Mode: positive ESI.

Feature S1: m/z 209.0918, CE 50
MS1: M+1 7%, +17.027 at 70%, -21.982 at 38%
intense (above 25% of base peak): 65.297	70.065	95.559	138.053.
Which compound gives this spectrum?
The ion is C10H13N2O3+. This scan alone may not settle the call. Much of the strong signal is not assigned to this ion. Retention time: 1.7 min.

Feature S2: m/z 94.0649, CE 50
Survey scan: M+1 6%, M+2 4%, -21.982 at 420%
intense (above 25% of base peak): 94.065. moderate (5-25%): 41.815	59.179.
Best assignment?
Tentative composition C6H8N+. May be an in-source fragment. Retention time: 1.7 min.

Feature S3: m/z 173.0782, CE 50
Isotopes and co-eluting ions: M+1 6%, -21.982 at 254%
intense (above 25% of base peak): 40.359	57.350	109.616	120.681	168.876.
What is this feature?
The ion is C6H14NaO4+. This ion alone may not settle the call. Much of the strong signal is not assigned to this ion. Retention time: 1.7 min.

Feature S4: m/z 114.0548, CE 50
intense (above 25% of base peak): 44.049 [C2H6N+]	68.050 [C4H6N+]	114.055 [C5H8NO2+ (precursor)].
Which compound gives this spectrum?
Ion C5H8NO2+, likely [M+H]+ of C5H7NO2; structure open. Class: Carboxylic acids and derivatives. (p = 0.85) The spectrum may be mixed. Retention time: 1.7 min.
Structure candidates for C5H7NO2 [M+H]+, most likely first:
- 1-Pyrroline-5-carboxylic acid, O=C(O)C1CCC=N1 (0.11)
- Propargylglycine, C#CCC(N)C(=O)O (0.05)
- Acetic acid, 2-(prop-2-ynylamino)-, C#CCNCC(=O)O (0.05)
- something else (0.79)

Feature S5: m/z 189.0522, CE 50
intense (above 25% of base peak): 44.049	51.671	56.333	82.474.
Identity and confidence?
The ion is C6H14KO4+. This ion alone may not settle the call. Much of the strong signal is not assigned to this ion. The spectrum may be mixed. Retention time: 1.7 min.

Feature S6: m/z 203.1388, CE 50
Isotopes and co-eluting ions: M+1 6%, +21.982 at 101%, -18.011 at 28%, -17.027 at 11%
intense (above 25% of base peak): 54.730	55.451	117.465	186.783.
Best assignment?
The ion is C9H19N2O3+. This scan alone may not settle the call. Much of the strong signal is not assigned to this ion. Retention time: 1.7 min.

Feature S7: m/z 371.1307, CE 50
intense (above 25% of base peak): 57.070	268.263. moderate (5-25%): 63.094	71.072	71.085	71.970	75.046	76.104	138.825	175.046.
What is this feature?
Unknown. The spectrum may be mixed. Retention time: 1.7 min.

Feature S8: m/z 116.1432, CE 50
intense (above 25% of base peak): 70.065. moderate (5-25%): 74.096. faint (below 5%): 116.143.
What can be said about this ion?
Tentative composition C7H18N+. Much of the strong signal is not assigned to this ion. The spectrum may be mixed. Retention time: 1.7 min.

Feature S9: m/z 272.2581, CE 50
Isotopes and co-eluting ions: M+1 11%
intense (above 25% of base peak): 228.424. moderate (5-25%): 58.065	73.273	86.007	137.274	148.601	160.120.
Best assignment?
Tentative composition C16H34NO2+. Much of the strong signal is not assigned to this ion. Retention time: 1.7 min.

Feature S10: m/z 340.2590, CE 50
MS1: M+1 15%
intense (above 25% of base peak): 69.070 [C5H9+]	90.948	92.861	96.081 [C6H10N+]	114.091 [C6H12NO+]	209.165 [C12H21N2O+]	322.247	326.134.
What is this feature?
Likely O=C1CCCCCNC(=O)CCCCCNC(=O)CCCCCN1 (C18H33N3O3, [M+H]+). Class: Lactams. (p = 0.71). Retention time: 1.7 min.
Structure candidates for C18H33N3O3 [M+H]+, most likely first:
- O=C1CCCCCNC(=O)CCCCCNC(=O)CCCCCN1 (0.71)
- something else (0.29)

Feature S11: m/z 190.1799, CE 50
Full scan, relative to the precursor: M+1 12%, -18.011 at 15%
intense (above 25% of base peak): 70.065 [C4H8N+]	88.075 [C4H10NO+]	190.180 [C10H24NO2+ (precursor)]. moderate (5-25%): 43.054 [C3H7+]	106.087 [C4H12NO2+].
Identity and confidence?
Ion C10H24NO2+, likely [M+H]+ of C10H23NO2; structure open. (p = 0.89). Retention time: 1.7 min.

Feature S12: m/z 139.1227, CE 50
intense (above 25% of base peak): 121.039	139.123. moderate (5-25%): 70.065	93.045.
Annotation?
Tentative composition C8H15N2+. May be an in-source fragment. Much of the strong signal is not assigned to this ion. The spectrum may be mixed. Retention time: 1.7 min.

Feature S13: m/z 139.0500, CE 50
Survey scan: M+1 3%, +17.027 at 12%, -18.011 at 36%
intense (above 25% of base peak): 93.045 [C5H5N2+]	121.039 [C6H5N2O+]. moderate (5-25%): 112.926	132.935.
Which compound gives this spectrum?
Ion C6H7N2O2+, likely [M+H]+ of C6H6N2O2; structure open. (p = 0.79). Retention time: 1.7 min.
Structure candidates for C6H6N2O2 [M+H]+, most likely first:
- Urocanic acid, O=C(O)C=Cc1cnc[nH]1 (0.32)
- Nicoxamat, O=C(NO)c1cccnc1 (0.03)
- something else (0.65)

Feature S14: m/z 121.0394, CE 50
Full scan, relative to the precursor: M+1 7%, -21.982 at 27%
intense (above 25% of base peak): 93.045 [C5H5N2+]	121.040 [C6H5N2O+ (precursor)]. moderate (5-25%): 43.032	98.076.
Which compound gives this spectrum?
Ion C6H5N2O+, likely [M+H]+ of C6H4N2O; structure open. (p = 0.74). Retention time: 1.7 min.

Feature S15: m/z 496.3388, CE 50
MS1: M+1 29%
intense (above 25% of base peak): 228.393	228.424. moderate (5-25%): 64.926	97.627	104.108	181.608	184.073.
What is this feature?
The ion is C24H51NO7P+. Much of the strong signal is not assigned to this ion. Retention time: 1.7 min.

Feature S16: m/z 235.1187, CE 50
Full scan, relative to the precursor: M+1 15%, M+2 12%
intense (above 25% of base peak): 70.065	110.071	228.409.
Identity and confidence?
The ion is C11H15N4O2+. Much of the strong signal is not assigned to this ion. Retention time: 1.7 min.

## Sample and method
MS platform: Thermo Orbitrap Exploris 240
Sample: run type: blank; material: Bacterial cells
Study: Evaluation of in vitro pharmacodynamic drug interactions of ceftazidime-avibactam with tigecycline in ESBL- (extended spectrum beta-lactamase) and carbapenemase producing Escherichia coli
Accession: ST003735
